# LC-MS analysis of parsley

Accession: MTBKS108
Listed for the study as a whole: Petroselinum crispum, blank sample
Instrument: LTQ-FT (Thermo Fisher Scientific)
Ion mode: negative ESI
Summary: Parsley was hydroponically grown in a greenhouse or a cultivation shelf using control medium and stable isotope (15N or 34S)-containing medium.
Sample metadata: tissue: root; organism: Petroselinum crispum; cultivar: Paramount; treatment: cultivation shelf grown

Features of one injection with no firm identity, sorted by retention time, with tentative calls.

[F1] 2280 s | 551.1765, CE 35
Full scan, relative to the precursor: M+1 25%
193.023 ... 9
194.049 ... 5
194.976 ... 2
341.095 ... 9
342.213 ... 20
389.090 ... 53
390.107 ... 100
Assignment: The ion is C26H31O13-. A better scan would help confirm this. Some main peaks are unassigned, so the spectrum may be mixed.

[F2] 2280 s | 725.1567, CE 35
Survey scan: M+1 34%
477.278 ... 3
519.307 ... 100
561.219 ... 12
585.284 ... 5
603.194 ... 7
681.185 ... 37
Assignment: Tentative composition C31H33O20-. A better scan would help confirm this. Some main peaks are unassigned, so the spectrum may be mixed.

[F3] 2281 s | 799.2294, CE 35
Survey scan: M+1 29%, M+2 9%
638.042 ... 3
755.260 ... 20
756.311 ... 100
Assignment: Tentative composition C35H43O21-. A better scan would help confirm this. Some main peaks are unassigned, so the spectrum may be mixed.

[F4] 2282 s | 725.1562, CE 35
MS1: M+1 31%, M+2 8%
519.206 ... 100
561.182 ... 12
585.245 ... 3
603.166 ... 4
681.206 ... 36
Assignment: The ion is C31H33O20-. A better scan would help confirm this.

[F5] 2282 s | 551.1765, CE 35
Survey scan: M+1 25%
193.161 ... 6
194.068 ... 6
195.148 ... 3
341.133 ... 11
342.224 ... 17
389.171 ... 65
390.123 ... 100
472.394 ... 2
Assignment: The ion is C26H31O13-. A better scan would help confirm this. Some main peaks are unassigned, so the spectrum may be mixed.

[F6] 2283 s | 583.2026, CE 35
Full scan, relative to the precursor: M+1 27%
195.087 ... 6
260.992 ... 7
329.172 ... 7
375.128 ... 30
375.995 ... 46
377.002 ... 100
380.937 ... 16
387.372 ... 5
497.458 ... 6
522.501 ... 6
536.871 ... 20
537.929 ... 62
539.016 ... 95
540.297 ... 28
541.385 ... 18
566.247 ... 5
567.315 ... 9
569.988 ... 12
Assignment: Tentative composition C27H35O14-. Some main peaks are unassigned, so the spectrum may be mixed.

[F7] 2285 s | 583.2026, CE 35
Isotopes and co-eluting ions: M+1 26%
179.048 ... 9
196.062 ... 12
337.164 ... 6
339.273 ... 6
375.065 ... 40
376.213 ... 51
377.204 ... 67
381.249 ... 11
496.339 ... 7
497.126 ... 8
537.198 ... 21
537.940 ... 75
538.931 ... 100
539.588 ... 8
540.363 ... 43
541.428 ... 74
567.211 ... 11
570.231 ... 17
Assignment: Tentative composition C27H35O14-. A better scan would help confirm this. Some main peaks are unassigned, so the spectrum may be mixed.

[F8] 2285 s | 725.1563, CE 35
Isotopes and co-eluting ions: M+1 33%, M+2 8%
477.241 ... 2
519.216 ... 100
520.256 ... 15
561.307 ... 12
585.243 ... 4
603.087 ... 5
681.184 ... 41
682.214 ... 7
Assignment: The ion is C31H33O20-. A better scan would help confirm this. Some main peaks are unassigned, so the spectrum may be mixed.

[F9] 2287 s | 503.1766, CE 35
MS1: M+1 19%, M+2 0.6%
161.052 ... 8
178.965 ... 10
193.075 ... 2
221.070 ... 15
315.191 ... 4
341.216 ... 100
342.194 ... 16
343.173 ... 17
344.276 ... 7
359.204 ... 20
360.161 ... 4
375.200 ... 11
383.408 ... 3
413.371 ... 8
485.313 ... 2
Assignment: Tentative composition C22H31O13-. A better scan would help confirm this. Some main peaks are unassigned, so the spectrum may be mixed.

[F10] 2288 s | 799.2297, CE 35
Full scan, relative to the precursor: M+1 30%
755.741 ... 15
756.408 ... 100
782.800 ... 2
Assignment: Tentative composition C35H43O21-. Some main peaks are unassigned, so the spectrum may be mixed.

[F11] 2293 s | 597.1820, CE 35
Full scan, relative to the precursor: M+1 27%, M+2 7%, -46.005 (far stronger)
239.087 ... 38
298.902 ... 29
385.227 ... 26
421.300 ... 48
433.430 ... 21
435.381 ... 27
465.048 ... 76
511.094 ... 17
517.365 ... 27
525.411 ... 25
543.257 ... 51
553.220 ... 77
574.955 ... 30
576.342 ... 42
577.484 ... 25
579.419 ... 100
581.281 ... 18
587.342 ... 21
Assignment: Tentative composition C27H33O15-. Some main peaks are unassigned, so the spectrum may be mixed.

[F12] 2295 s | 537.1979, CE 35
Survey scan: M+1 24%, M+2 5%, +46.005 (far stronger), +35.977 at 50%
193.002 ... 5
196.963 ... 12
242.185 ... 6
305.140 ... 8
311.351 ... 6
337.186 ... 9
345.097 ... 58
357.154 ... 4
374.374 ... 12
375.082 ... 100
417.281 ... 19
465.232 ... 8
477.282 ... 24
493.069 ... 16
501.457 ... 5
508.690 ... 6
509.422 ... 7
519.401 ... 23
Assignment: Tentative composition C26H33O12-. Another ion of the same compound would help confirm this. Some main peaks are unassigned, so the spectrum may be mixed.

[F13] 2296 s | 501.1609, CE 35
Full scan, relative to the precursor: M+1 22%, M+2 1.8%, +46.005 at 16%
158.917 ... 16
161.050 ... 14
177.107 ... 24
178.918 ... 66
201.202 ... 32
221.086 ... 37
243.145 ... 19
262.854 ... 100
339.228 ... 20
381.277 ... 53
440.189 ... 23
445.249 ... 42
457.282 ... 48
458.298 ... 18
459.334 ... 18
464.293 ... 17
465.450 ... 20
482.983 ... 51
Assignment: Tentative composition C22H29O13-. A better scan would help confirm this. Some main peaks are unassigned, so the spectrum may be mixed.

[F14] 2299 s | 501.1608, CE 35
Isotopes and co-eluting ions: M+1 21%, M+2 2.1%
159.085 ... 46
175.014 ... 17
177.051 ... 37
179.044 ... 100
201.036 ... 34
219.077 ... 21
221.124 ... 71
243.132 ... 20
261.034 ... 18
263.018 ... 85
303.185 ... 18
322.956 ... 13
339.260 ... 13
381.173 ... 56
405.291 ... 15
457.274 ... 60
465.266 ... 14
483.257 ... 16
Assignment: Tentative composition C22H29O13-. A better scan would help confirm this. Some main peaks are unassigned, so the spectrum may be mixed.

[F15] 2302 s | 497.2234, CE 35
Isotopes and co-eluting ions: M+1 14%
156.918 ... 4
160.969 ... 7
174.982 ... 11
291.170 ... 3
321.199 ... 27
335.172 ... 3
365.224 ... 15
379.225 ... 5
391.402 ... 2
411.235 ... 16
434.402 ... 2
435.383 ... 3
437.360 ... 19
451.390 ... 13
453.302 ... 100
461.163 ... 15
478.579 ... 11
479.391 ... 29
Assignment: Tentative composition C21H37O13-. A better scan would help confirm this. Some main peaks are unassigned, so the spectrum may be mixed.

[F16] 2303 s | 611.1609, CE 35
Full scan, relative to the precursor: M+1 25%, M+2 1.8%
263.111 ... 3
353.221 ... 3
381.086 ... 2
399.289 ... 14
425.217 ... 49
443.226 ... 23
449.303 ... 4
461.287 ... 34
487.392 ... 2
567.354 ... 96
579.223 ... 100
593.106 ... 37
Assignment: Tentative composition C27H31O16-. A better scan would help confirm this. Some main peaks are unassigned, so the spectrum may be mixed.

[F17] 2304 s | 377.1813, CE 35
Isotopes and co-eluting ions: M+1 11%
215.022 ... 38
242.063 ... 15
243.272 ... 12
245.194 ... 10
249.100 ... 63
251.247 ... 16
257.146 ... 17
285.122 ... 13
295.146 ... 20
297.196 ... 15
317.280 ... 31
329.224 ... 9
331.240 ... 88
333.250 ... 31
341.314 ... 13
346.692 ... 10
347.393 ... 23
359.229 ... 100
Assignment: Tentative composition C17H29O9-. A better scan would help confirm this. Some main peaks are unassigned, so the spectrum may be mixed.

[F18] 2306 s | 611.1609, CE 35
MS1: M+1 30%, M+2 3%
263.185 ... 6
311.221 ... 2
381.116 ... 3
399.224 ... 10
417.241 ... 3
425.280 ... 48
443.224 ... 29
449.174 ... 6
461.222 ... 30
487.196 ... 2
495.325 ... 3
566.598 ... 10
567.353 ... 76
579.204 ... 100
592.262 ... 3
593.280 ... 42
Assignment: Tentative composition C27H31O16-. A better scan would help confirm this. Some main peaks are unassigned, so the spectrum may be mixed.

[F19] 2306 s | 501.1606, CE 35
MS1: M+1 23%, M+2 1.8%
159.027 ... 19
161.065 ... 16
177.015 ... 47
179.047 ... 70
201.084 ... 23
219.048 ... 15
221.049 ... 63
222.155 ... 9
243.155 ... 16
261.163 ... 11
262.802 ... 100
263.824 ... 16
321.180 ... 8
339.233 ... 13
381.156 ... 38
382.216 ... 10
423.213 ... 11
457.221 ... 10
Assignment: Tentative composition C22H29O13-. A better scan would help confirm this. Some main peaks are unassigned, so the spectrum may be mixed.

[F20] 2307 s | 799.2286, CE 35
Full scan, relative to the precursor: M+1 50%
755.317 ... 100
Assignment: The ion is C35H43O21-. A better scan would help confirm this. Some main peaks are unassigned, so the spectrum may be mixed.

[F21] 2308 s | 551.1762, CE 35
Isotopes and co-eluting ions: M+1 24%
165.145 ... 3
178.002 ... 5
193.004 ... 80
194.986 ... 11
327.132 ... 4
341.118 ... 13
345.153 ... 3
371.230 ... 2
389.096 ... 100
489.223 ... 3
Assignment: The ion is C26H31O13-. A better scan would help confirm this. Some main peaks are unassigned, so the spectrum may be mixed.

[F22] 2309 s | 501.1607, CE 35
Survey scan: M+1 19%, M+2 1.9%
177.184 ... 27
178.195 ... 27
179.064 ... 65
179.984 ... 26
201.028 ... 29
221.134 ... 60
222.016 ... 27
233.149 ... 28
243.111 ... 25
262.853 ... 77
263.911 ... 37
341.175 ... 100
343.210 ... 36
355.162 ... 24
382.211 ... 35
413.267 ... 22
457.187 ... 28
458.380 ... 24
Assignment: Tentative composition C22H29O13-. A better scan would help confirm this. Some main peaks are unassigned, so the spectrum may be mixed.

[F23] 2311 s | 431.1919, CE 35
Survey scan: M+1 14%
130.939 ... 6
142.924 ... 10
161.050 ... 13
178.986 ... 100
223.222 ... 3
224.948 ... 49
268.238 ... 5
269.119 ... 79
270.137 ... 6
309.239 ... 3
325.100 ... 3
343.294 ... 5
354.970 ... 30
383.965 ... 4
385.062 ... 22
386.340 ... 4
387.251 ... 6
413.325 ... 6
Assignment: Tentative composition C20H31O10-. A better scan would help confirm this. Some main peaks are unassigned, so the spectrum may be mixed.

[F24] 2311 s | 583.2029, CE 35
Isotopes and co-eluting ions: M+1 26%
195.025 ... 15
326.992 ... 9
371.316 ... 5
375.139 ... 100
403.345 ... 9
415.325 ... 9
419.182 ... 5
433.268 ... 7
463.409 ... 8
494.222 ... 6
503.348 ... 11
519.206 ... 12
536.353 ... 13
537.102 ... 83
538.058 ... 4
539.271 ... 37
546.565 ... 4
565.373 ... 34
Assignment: Tentative composition C27H35O14-. Some main peaks are unassigned, so the spectrum may be mixed.

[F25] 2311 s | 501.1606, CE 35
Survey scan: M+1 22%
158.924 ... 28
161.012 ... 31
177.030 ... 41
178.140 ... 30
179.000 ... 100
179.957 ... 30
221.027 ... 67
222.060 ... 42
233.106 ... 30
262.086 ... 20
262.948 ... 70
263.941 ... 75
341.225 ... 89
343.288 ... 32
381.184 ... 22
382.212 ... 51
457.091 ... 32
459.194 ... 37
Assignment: Tentative composition C22H29O13-. A better scan would help confirm this. Some main peaks are unassigned, so the spectrum may be mixed.
